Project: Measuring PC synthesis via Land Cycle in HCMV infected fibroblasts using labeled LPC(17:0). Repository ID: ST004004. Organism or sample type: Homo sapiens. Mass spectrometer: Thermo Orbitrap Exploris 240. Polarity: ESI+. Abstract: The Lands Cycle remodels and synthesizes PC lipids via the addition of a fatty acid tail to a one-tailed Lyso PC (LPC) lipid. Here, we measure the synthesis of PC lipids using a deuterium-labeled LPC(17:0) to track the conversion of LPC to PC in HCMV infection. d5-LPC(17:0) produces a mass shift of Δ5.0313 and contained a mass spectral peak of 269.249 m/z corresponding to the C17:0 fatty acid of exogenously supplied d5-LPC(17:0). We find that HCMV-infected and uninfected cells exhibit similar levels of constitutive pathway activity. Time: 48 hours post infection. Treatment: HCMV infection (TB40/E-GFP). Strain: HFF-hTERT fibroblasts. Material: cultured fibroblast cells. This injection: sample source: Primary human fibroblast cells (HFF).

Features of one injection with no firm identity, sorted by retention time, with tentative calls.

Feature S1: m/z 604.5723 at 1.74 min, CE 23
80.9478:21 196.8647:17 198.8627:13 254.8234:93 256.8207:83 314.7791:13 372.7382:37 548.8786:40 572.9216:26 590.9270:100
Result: Likely inorganic or metal-containing ion.

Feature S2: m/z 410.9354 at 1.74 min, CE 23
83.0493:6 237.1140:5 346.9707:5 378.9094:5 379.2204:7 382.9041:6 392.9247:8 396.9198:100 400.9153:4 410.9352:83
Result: Likely inorganic or metal-containing ion. The spectrum may be mixed.

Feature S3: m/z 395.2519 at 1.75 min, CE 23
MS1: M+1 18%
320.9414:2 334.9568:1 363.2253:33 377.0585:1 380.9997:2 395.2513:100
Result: Ion formula C19H36N2NaO5+; adduct and structure open. This scan alone may not settle the call.
Assigned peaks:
  395.2513: C19H36N2NaO5+ precursor
  363.2253: C18H32N2NaO4+

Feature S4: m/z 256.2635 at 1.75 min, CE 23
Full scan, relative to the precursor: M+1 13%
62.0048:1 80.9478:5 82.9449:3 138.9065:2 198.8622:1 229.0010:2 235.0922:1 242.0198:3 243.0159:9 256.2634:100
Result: Tentative composition C16H34NO+. This scan alone may not settle the call.

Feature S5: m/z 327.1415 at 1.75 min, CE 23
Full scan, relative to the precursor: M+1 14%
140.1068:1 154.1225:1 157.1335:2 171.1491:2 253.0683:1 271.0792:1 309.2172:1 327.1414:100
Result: Ion formula C14H24NaO7+; adduct and structure open. This scan alone may not settle the call.

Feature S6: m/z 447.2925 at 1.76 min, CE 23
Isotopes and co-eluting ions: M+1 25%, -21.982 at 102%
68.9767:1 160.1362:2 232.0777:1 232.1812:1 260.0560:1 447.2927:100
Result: Tentative composition C21H44NaO8+. Another ion of the same compound would help confirm this.

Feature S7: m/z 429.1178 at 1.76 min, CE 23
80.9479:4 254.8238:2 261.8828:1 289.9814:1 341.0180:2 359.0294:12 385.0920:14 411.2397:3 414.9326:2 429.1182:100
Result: Likely siloxane background ion. The spectrum may be mixed.

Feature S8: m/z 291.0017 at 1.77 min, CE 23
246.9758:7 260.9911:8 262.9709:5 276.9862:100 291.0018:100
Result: Likely inorganic or metal-containing ion.

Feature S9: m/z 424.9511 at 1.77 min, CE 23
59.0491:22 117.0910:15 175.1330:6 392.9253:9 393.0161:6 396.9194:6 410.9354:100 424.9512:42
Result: Likely inorganic or metal-containing ion. The spectrum may be mixed.

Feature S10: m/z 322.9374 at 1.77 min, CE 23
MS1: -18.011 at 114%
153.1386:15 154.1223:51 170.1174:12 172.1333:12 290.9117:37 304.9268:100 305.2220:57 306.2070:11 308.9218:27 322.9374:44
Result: Likely inorganic or metal-containing ion.

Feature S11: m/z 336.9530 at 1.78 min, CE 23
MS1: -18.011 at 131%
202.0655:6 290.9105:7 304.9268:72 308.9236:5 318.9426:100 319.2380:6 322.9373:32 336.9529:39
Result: Likely inorganic or metal-containing ion.

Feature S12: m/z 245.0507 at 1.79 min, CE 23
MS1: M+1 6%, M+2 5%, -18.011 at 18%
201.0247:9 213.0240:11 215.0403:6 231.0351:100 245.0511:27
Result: Precursor loses CH4O to 213.0240. Candidate ion formulas, none certain: C9H14N2O2PS+ 0.29.

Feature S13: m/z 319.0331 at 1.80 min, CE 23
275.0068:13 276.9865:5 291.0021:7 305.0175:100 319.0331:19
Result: Candidate ion formulas, none certain: C8H15O11S+ 0.85; C16H16BrO2+ 0.08. Under C8H15O11S+: assigned ions: 305.0175 C7H13O11S+, 291.0021 C6H11O11S+, 276.9865 C5H9O11S+, 275.0068 C6H11O10S+.

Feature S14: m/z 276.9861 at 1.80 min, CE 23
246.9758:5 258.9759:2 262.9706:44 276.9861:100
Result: Likely inorganic or metal-containing ion.

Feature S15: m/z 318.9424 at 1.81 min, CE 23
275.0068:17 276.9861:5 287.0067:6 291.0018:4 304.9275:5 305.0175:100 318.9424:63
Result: Likely inorganic or metal-containing ion. This scan alone may not settle the call. The spectrum may be mixed.

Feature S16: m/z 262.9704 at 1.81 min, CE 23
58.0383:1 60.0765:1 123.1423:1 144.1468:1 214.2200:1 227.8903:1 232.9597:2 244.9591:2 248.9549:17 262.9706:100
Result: Likely inorganic or metal-containing ion. This scan alone may not settle the call.

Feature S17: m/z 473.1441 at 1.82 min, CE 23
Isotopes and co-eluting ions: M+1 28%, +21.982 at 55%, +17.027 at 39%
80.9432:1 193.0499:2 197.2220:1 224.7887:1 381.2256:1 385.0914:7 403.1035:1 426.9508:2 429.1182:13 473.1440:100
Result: Tentatively O=C1OCCOCCOC(=O)c2cccc(c2)C(=O)OCCOCCOC(=O)c2cccc1c2 or a related isomer (C24H24O10, [M+H]+).
Structure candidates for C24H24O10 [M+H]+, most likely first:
  O=C1OCCOCCOC(=O)c2ccc(cc2)C(=O)OCCOCCOC(=O)c2ccc1cc2: 30%
  O=C1OCCOCCOC(=O)c2cccc(c2)C(=O)OCCOCCOC(=O)c2cccc1c2: 26%
  O=C1OCCOCCOC(=O)c2ccccc2C(=O)OCCOCCOC(=O)c2ccccc21: 5%
  something else: 39%
Assigned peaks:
  473.1440: C24H25O10+ precursor
  429.1182: C22H21O9+
  385.0914: C20H17O8+
  193.0499: C10H9O4+

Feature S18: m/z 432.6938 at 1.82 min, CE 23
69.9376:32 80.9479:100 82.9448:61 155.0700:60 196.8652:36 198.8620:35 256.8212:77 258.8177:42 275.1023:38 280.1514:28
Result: Likely inorganic or metal-containing ion.

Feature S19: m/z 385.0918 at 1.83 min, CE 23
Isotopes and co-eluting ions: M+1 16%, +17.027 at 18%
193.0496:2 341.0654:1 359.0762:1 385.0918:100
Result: Tentative composition C20H17O8+.
Assigned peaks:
  385.0918: C20H17O8+ precursor
  359.0762: C18H15O8+
  341.0654: C18H13O7+
  193.0496: C10H9O4+

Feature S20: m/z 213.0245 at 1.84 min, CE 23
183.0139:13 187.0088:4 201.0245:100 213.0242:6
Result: Candidate ion formulas, none certain: C9H10ClN2S+ 0.57; C6H13O4S2+ 0.24. If right, neutral C9H9ClN2S, [M+H]+.

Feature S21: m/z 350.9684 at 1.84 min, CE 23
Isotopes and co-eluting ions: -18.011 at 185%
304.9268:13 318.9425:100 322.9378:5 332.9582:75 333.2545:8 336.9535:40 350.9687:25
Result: Likely inorganic or metal-containing ion.

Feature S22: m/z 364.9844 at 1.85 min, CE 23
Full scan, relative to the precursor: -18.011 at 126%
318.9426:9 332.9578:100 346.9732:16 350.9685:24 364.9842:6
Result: Likely inorganic or metal-containing ion.

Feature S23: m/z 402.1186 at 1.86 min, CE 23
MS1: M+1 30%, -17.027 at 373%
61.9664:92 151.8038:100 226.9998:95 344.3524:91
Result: Tentative composition C20H20NO8+. Another ion of the same compound would help confirm this.

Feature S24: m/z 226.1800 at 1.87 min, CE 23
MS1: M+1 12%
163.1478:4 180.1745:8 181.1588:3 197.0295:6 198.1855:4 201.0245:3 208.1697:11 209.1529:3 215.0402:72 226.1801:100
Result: Tentative composition C13H24NO2+. This scan alone may not settle the call.

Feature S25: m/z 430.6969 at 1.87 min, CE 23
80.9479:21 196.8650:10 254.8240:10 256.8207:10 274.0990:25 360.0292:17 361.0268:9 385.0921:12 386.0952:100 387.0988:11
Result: Likely inorganic or metal-containing ion. This scan alone may not settle the call. The spectrum may be mixed.

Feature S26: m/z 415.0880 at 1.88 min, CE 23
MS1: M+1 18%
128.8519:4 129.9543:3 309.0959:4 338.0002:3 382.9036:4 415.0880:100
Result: Likely inorganic or metal-containing ion.

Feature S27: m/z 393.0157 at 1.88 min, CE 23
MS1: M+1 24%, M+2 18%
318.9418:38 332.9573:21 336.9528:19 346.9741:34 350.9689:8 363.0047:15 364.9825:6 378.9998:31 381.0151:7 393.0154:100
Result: Likely inorganic or metal-containing ion.

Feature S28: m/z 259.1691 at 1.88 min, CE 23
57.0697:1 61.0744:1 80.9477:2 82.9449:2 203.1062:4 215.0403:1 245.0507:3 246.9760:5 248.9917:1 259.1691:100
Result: Ion formula C17H23O2+; adduct and structure open. This scan alone may not settle the call. The spectrum may be mixed.

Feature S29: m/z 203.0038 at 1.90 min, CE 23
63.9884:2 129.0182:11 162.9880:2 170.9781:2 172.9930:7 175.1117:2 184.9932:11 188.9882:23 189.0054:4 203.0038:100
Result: Precursor loses H2O to 184.9932, CH2O to 172.9930.

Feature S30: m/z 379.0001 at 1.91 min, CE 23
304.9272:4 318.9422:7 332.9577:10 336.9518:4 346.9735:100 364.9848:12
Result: Likely inorganic or metal-containing ion.
